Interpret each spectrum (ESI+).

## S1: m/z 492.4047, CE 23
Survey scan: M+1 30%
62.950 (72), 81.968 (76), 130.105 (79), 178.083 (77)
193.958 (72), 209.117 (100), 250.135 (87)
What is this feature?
Tentative composition C30H54NO4+. A better scan would help confirm this. Much of the strong signal is not assigned to this ion. RT = 21.1 min

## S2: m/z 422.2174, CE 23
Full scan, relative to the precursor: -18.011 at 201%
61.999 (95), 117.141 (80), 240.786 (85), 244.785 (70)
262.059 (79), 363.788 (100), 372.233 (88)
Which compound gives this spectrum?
Tentative composition C22H32NO7+. Another ion of the same compound would help confirm this. Much of the strong signal is not assigned to this ion. RT = 21.1 min

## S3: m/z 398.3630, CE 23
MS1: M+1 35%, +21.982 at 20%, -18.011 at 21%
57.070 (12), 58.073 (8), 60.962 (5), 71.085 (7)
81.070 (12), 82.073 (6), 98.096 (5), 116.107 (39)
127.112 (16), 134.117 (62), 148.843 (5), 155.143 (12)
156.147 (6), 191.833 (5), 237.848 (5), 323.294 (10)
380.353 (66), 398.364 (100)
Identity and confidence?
Tentatively the lipid FA 18:1 amide of diisopropanolamine (C24H47NO3, [M+H]+). (p = 0.60). RT = 21.1 min

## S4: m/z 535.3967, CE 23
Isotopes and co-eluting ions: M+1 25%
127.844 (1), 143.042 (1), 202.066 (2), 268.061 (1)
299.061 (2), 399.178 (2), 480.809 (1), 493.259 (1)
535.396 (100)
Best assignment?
Tentative composition C30H56NaO6+. Another ion of the same compound would help confirm this. RT = 21.1 min

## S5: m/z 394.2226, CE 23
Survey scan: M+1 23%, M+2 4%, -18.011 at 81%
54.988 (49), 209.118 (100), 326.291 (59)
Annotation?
Tentative composition C21H32NO6+. A better scan would help confirm this. RT = 21.1 min

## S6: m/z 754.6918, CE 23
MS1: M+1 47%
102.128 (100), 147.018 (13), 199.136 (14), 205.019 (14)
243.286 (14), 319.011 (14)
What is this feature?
Tentative composition C46H92NO6+. (p = 0.69). RT = 21.1 min

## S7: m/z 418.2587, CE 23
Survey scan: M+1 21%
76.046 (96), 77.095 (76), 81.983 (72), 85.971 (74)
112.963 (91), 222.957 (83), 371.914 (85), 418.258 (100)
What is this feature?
Tentative composition C24H36NO5+. Another ion of the same compound would help confirm this. Much of the strong signal is not assigned to this ion. RT = 21.1 min

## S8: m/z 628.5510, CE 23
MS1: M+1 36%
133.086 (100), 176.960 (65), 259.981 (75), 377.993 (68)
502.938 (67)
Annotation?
Tentative composition C37H74NO6+. Much of the strong signal is not assigned to this ion. RT = 21.1 min

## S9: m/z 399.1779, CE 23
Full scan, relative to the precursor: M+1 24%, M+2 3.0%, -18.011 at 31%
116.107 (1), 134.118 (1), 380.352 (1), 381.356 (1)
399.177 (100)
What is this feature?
Tentative composition C21H28NaO6+. Another ion of the same compound would help confirm this. RT = 21.2 min

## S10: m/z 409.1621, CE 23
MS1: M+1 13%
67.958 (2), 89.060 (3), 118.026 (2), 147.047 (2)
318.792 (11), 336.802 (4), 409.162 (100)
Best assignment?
Tentative composition C22H26NaO6+. Another ion of the same compound would help confirm this. RT = 21.1 min

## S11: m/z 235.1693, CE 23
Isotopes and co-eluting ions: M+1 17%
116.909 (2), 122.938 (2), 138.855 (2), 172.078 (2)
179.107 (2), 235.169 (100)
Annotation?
Tentative composition C15H23O2+. A better scan would help confirm this. RT = 21.1 min

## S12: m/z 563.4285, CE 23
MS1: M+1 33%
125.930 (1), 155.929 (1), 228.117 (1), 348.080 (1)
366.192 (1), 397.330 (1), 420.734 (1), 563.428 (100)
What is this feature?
Tentative composition C32H60NaO6+. A better scan would help confirm this. RT = 21.1 min

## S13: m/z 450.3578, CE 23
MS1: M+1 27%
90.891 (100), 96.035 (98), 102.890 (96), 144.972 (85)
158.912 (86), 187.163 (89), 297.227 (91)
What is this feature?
Tentative composition C27H48NO4+. A better scan would help confirm this. Much of the strong signal is not assigned to this ion. RT = 21.1 min

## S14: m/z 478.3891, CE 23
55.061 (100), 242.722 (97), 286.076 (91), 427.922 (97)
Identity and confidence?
Tentative composition C29H52NO4+. A better scan would help confirm this. Much of the strong signal is not assigned to this ion. The spectrum may be mixed. RT = 21.2 min

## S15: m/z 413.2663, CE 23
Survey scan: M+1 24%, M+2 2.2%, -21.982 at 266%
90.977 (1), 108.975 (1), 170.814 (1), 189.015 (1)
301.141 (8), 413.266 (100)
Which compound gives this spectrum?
Tentatively Diisooctyl phthalate, CC(C)CCCCCOC(=O)c1ccccc1C(=O)OCCCCCC(C)C or a related isomer (C24H38O4, [M+Na]+). Likely class: Benzene and substituted derivatives. (p = 0.64). RT = 21.2 min.
Possible structures for C24H38O4 [M+Na]+ (probability): 30% Dioctyl Phthalate, CCCCCCCCOC(=O)c1ccccc1C(=O)OCCCCCCCC | 25% Diisooctyl phthalate, CC(C)CCCCCOC(=O)c1ccccc1C(=O)OCCCCCC(C)C | 45% not listed

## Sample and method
Sample origin: Homo sapiens
Mass spectrometer: Thermo Orbitrap Exploris 240
Time: 48 hours post infection
Treatment: HCMV infection (TB40/E-GFP)
Material: cultured fibroblast cells
Strain: HFF-hTERT fibroblasts
Sample: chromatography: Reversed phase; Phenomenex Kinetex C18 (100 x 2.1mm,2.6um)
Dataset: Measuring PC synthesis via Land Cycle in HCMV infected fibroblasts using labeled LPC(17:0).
